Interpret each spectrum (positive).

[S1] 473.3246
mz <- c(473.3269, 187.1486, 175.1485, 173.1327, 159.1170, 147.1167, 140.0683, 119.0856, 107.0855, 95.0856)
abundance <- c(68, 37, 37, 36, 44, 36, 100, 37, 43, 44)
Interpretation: Small ions: 173.1327 C13H17+, 159.1170 C12H15+, 147.1167 C11H15+, 119.0856 C9H11+, 107.0855 C8H11+, 95.0856 C7H11+. No formula scored well. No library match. RT 3.8 min.

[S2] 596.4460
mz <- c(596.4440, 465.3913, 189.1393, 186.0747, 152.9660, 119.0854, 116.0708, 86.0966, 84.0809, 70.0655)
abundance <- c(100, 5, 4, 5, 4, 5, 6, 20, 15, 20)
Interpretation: Small ions: 119.0854 C9H11+, 116.0708 C5H10NO2+, 86.0966 C5H12N+, 84.0809 C5H10N+, 70.0655 C4H8N+. Commonly read as 86.0966 (leucine or isoleucine immonium), 84.0809 (lysine or pipecolate immonium), 70.0655 (proline immonium), though other structures fit. No formula scored well. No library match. RT 3.8 min.

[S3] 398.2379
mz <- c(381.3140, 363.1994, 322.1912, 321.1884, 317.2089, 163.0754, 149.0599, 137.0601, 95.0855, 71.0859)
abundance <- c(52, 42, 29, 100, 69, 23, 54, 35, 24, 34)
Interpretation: Small ions: 95.0855 C7H11+, 71.0859 C5H11+. No formula scored well. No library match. RT 3.8 min.

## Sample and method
Organism or sample type: Mus musculus
Acquired on: QExactive
Material: feces
Strain: DBA/2J
Time: 2 weeks
Project: Mouse Paroxetine administration
